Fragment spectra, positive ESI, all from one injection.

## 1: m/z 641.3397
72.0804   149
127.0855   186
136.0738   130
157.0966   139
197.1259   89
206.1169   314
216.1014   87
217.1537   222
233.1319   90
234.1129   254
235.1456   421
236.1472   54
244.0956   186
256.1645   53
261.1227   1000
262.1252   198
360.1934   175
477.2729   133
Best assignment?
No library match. No formula scored well. Fragments with one fitting formula: 157.0966 C7H13N2O2+, 72.0804 C4H10N+. Observed at 3.5 min.

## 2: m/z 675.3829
141.1025   174 C7H13N2O+
143.0802   292
169.0976   392 C8H13N2O2+
234.1238   271 C12H16N3O2+
246.1803   179 C11H24N3O3+
259.1039   297
262.1169   255 C13H16N3O3+
268.1641   284 C13H22N3O3+
330.1412   193
346.2130   191
359.1707   159
384.1548   311 C20H22N3O5+
401.1763   268 C15H25N6O7+
414.2706   981 C19H36N5O5+
430.2064   158 C21H28N5O5+
497.2352   163 C21H33N6O8+
514.2587   358 C21H36N7O8+
675.3824   1000 C32H51N8O8+ (precursor)
Annotation?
Ion C32H51N8O8+, likely [M+H]+ of C32H50N8O8; structure open. This scan alone may not settle the call. Observed at 3.4 min.
Structure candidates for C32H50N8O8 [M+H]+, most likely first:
  CC(NC(=O)C1CCCN1C(=O)C(Cc1ccccc1)NC(=O)C(N)CC(N)=O)C(=O)NC(C(=O)NC(CCCCN)C(=O)O)C(C)C (in silico), p=0.15
  not listed, p=0.85

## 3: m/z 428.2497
70.0654   76 C4H8N+
72.0812   54 C4H10N+
84.0783   85
86.0952   92
116.0692   296
120.0823   53
129.1018   1000 C6H13N2O+
130.0867   52 C6H12NO2+
136.0729   64
157.0966   606 C7H13N2O2+
183.1484   115 C10H19N2O+
211.1467   87 C16H19+
213.1254   95
214.1187   537 C9H16N3O3+
215.1233   47
267.1807   101
285.1920   205 C13H25N4O3+
286.1882   65
What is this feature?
Tentatively CC(C)C(NC(=O)CN)C(=O)NCC(=O)NC(C(=O)N1CCCC1C(=O)O)C(C)C or a related isomer (C19H33N5O6, [M+H]+). Likely class: Polypeptides. Observed at 3.4 min.
Structure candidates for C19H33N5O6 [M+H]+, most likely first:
  CC(C)C(NC(=O)CN)C(=O)NCC(=O)NC(C(=O)N1CCCC1C(=O)O)C(C)C, p=0.59
  not listed, p=0.41

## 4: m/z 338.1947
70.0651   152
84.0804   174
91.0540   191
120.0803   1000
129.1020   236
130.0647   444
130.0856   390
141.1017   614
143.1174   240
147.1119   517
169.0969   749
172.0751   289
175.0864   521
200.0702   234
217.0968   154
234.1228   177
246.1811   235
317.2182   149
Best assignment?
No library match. No formula scored well. Fragments with one fitting formula: 147.1119 C6H15N2O2+, 143.1174 C7H15N2O+, 130.0647 C9H8N+, 129.1020 C6H13N2O+, 120.0803 C8H10N+, 91.0540 C7H7+, 84.0804 C5H10N+, 70.0651 C4H8N+. Commonly read as 130.0647 (indole methylene), 120.0803 (phenylalanine immonium), 91.0540 (benzyl or tropylium), though other structures fit. Observed at 3.4 min.

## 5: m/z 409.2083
86.0963   448 C5H12N+
98.0227   63 C4H4NO2+
120.0809   70 C8H10N+
136.0751   313 C8H10NO+
138.0912   158 C8H12NO+
141.1019   334 C7H13N2O+
155.1173   620 C8H15N2O+
156.1197   65
165.0544   149 C9H9O3+
166.0852   107 C9H12NO2+
182.0804   213 C9H12NO3+
183.1123   533 C9H15N2O2+
184.1165   83
200.1387   1000 C9H18N3O2+
201.1418   81
220.0601   61 C11H10NO4+
333.1441   52 C17H21N2O5+ (loss of C2H8N2O)
375.1545   70
What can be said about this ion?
Tentatively Asn-Leu-Tyr, CC(C)CC(NC(=O)C(N)CC(N)=O)C(=O)NC(Cc1ccc(O)cc1)C(=O)O or a related isomer (C19H28N4O6, [M+H]+). Likely class: Polypeptides. Observed at 3.4 min.
Structure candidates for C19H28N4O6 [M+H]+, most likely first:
  Asn-Leu-Tyr, CC(C)CC(NC(=O)C(N)CC(N)=O)C(=O)NC(Cc1ccc(O)cc1)C(=O)O, p=0.42
  Asn-Ile-Tyr, CCC(C)C(NC(=O)C(N)CC(N)=O)C(=O)NC(Cc1ccc(O)cc1)C(=O)O, p=0.10
  not listed, p=0.48

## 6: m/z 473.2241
116.0703   128 C5H10NO2+
195.0760   593 C9H11N2O3+
196.0788   66
213.0862   34
223.0708   1000 C10H11N2O4+
224.0740   114
232.1442   35
294.1436   101 C14H20N3O4+
322.1382   73 C15H20N3O5+
Annotation?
Tentative composition C20H33N4O9+. This ion alone may not settle the call. Observed at 3.1 min.

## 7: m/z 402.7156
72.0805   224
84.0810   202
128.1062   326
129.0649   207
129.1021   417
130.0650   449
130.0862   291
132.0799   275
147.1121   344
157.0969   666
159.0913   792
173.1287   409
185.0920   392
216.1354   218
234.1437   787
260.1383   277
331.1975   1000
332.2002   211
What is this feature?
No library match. No formula scored well. Fragments with one fitting formula: 159.0913 C10H11N2+, 157.0969 C7H13N2O2+, 147.1121 C6H15N2O2+, 132.0799 C9H10N+, 130.0862 C6H12NO2+, 130.0650 C9H8N+, 129.1021 C6H13N2O+, 129.0649 C5H9N2O2+, 84.0810 C5H10N+, 72.0805 C4H10N+. Commonly read as 159.0913 (tryptophan immonium), 130.0650 (indole methylene), 84.0810 (lysine or pipecolate immonium), though other structures fit. Observed at 3.3 min.

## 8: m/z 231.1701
67.0553   32
70.0633   48
72.0804   1000 C4H10N+
84.0459   32
84.9599   120
86.0953   388 C5H12N+
114.0636   34
119.0369   46
120.0818   35
128.0776   39
132.0998   50
136.0613   111
175.1204   49
What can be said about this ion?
Tentatively H-Ile-Val-OH, CCC(C)C(N)C(=O)NC(C(=O)O)C(C)C or a related isomer (C11H22N2O3, [M+H]+). Likely class: Carboxylic acids and derivatives. This scan alone may not settle the call. Observed at 2.9 min.
Structure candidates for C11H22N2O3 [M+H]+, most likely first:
  H-Ile-Val-OH, CCC(C)C(N)C(=O)NC(C(=O)O)C(C)C, p=0.10
  Leucylvaline, CC(C)CC(N)C(=O)NC(C(=O)O)C(C)C, p=0.08
  not listed, p=0.82

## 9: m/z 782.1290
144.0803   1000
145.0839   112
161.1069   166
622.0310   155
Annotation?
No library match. No formula scored well. Fragments with one fitting formula: 161.1069 C10H13N2+, 144.0803 C10H10N+. Observed at 3.0 min.

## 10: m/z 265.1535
86.0973   41
93.0682   44
103.0539   199 C8H7+
120.0798   1000 C8H10N+
121.0843   104
147.0609   39
Which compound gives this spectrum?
[M+H]+ of C14H20N2O3; probably Phenylalanylvaline, CC(C)C(NC(=O)C(N)Cc1ccccc1)C(=O)O or a near isomer. Likely class: Carboxylic acids and derivatives. Observed at 3.2 min.
Structure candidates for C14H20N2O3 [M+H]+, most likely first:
  Phenylalanylvaline, CC(C)C(NC(=O)C(N)Cc1ccccc1)C(=O)O, p=0.76
  not listed, p=0.24

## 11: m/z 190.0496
89.0379   139 C7H5+
107.0478   50
116.0483   280 C8H6N+ (loss of C2H2O3)
117.0518   35
119.0689   30
143.0725   92
144.0444   469 C9H6NO+ (loss of CH2O2)
145.0502   33
146.0583   40
162.0538   1000 C9H8NO2+ (loss of CO)
163.0584   112
Which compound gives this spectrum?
[M+H]+ of C10H7NO3, probably Kynurenic acid, O=C(O)c1cc(=O)c2ccccc2[nH]1. Likely class: Quinolines and derivatives. Observed at 3.2 min.
Structure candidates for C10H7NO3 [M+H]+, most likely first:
  Kynurenic acid, O=C(O)c1cc(=O)c2ccccc2[nH]1, p=0.78
  8-hydroxy-2-quinolinecarboxylic acid, O=C(O)c1ccc2cccc(O)c2n1, p=0.05
  not listed, p=0.17

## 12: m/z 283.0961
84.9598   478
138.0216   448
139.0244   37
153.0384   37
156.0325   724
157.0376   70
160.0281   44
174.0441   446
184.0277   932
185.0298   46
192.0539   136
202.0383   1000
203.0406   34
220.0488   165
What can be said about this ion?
Probably not a sample metabolite as such: calcium adduct ion, CaC11H19N2O4+. Observed at 1.3 min.

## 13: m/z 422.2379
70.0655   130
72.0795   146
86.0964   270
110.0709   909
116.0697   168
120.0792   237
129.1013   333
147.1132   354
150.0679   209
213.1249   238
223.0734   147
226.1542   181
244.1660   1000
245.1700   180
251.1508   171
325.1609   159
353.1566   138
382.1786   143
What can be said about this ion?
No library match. No formula scored well. Fragments with one fitting formula: 116.0697 C5H10NO2+, 110.0709 C5H8N3+, 86.0964 C5H12N+, 70.0655 C4H8N+. Commonly read as 110.0709 (histidine immonium), 86.0964 (leucine or isoleucine immonium), though other structures fit. Observed at 3.4 min.

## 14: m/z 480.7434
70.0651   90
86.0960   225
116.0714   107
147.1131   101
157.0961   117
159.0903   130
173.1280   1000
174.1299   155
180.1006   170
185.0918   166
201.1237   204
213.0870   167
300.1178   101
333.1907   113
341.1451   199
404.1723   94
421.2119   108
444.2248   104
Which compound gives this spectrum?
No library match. No formula scored well. Fragments with one fitting formula: 173.1280 C8H17N2O2+, 86.0960 C5H12N+, 70.0651 C4H8N+. Commonly read as 86.0960 (leucine or isoleucine immonium), though other structures fit. Observed at 3.5 min.

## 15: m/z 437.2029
116.0704   138 C5H10NO2+
161.0704   36
195.0761   917 C9H11N2O3+
196.0788   109
223.0708   1000 C10H11N2O4+
224.0738   108
232.1425   36
294.1443   54 C14H20N3O4+
Identity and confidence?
Tentative composition C20H29N4O7+. Observed at 3.3 min.

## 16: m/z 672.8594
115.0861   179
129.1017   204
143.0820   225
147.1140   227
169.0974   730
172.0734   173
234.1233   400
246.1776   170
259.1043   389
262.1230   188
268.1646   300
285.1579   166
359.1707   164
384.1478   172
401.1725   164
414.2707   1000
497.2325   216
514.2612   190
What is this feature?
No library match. No formula scored well. Fragments with one fitting formula: 115.0861 C5H11N2O+. Observed at 3.4 min.

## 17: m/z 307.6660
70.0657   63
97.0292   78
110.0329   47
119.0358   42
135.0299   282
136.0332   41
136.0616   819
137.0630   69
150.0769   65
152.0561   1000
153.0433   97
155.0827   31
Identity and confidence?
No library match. No formula scored well. Fragments with one fitting formula: 70.0657 C4H8N+. Observed at 2.9 min.

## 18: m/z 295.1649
69.0687   47 C5H9+
84.0439   47 C4H6NO+
84.0803   69 C5H10N+
86.0960   1000 C5H12N+
87.0991   53
110.0699   36
120.0823   68
123.0430   102 C7H7O2+
128.0709   36
129.1029   59
130.0876   112
136.0745   329 C8H10NO+
147.0403   39
164.0475   47
165.0540   193 C9H9O3+
182.0810   97 C9H12NO3+
214.9187   35
248.1413   41
Which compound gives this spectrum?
Tentatively H-Leu-Tyr-OH, CC(C)CC(N)C(=O)NC(Cc1ccc(O)cc1)C(=O)O or a related isomer (C15H22N2O4, [M+H]+). Likely class: Carboxylic acids and derivatives. Observed at 3.1 min.
Structure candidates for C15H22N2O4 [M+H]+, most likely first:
  H-Leu-Tyr-OH, CC(C)CC(N)C(=O)NC(Cc1ccc(O)cc1)C(=O)O, p=0.55
  Ile-Tyr, CCC(C)C(N)C(=O)NC(Cc1ccc(O)cc1)C(=O)O, p=0.09
  not listed, p=0.36

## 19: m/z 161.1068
91.0543   55 C7H7+ (loss of C3H6N2)
103.0534   48 C8H7+ (loss of C2H6N2)
115.0539   169 C9H7+ (loss of CH6N2)
116.0579   47
117.0689   226 C9H9+ (loss of CH4N2)
127.0533   57
128.0509   44
142.0643   40
143.0726   434 C10H9N+•
144.0800   1000 C10H10N+ (loss of NH3)
145.0832   95
155.0601   57
Identity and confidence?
[M+H]+ of C10H12N2, probably Tryptamine, NCCc1c[nH]c2ccccc12. Likely class: Indoles and derivatives. Observed at 3.0 min.
Structure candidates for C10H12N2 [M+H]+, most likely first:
  Tryptamine, NCCc1c[nH]c2ccccc12, p=0.83
  not listed, p=0.17

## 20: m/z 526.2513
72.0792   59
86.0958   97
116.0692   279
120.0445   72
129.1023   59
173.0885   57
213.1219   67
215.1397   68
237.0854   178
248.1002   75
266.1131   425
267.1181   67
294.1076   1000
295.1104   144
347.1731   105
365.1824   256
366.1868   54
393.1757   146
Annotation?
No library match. No formula scored well. Fragments with one fitting formula: 129.1023 C6H13N2O+, 86.0958 C5H12N+. Observed at 3.4 min.

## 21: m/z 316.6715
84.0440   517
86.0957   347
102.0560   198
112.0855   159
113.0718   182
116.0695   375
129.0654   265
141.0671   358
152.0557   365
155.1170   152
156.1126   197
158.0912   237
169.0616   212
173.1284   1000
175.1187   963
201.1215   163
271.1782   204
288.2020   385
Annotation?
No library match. No formula scored well. Fragments with one fitting formula: 116.0695 C5H10NO2+, 86.0957 C5H12N+, 84.0440 C4H6NO+. Commonly read as 86.0957 (leucine or isoleucine immonium), 84.0440 (glutamate or glutamine fragment), though other structures fit. Observed at 2.9 min.

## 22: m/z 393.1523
70.0654   68 C4H8N+
86.0977   50
116.0710   139 C5H10NO2+
129.1023   114 C6H13N2O+
136.0773   120
204.0862   101 C8H14NO5+
216.0875   1000 C10H10N5O+
217.0912   150
225.0704   50
230.1020   101
240.0868   576
241.0923   124
246.0993   138 C13H14N2O3+•
258.0991   101
272.1135   71 C13H14N5O2+
300.1082   504 C14H14N5O3+ (loss of C2H7NO3)
301.1128   143
393.1524   56 C16H21N6O6+ (precursor)
What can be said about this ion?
[M+H]+ of C16H20N6O6; best candidate, uncertain: COC(=O)NC(C(=O)OC)C(O)Cc1c(C)nc2n(C)c3nc[nH]c3c(=O)n12. Observed at 3.5 min.
Structure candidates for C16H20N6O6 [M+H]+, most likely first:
  COC(=O)NC(C(=O)OC)C(O)Cc1c(C)nc2n(C)c3nc[nH]c3c(=O)n12, p=0.62
  COC(=O)NC(CC(O)c1c(C)nc2n(C)c3nc[nH]c3c(=O)n12)C(=O)OC (in silico), p=0.03
  not listed, p=0.35

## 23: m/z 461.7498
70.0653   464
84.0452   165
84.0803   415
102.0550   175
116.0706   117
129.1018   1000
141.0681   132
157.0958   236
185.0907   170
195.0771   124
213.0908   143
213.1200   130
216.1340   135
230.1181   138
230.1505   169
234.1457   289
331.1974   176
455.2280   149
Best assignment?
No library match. No formula scored well. Fragments with one fitting formula: 129.1018 C6H13N2O+, 116.0706 C5H10NO2+, 102.0550 C4H8NO2+, 84.0803 C5H10N+, 70.0653 C4H8N+. Commonly read as 84.0803 (lysine or pipecolate immonium), 70.0653 (proline immonium), though other structures fit. Observed at 3.1 min.

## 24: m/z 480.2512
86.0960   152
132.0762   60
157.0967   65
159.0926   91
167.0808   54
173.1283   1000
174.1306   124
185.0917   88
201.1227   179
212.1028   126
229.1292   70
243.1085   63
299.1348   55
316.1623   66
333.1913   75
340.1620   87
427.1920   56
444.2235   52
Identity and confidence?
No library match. No formula scored well. Fragments with one fitting formula: 157.0967 C7H13N2O2+, 86.0960 C5H12N+. Commonly read as 86.0960 (leucine or isoleucine immonium), though other structures fit. Observed at 3.5 min.

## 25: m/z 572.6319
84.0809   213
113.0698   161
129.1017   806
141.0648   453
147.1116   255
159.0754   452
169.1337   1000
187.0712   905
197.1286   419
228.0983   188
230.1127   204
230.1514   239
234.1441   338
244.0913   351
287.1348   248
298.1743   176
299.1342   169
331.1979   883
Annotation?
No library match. No formula scored well. Fragments with one fitting formula: 169.1337 C9H17N2O+, 159.0754 C6H11N2O3+, 147.1116 C6H15N2O2+, 141.0648 C6H9N2O2+, 113.0698 C5H9N2O+, 84.0809 C5H10N+. Commonly read as 84.0809 (lysine or pipecolate immonium), though other structures fit. Observed at 3.2 min.

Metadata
Species: Acinonyx jubatus
Mass spectrometer: maXis
Preparation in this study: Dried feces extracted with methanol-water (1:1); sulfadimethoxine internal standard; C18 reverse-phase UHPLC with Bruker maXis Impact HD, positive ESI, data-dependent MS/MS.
Sample metadata: material: feces; treatment: diet change to new meat diet; health: healthy; time: DAY 3; method: C18 positive ESI maXis
Project: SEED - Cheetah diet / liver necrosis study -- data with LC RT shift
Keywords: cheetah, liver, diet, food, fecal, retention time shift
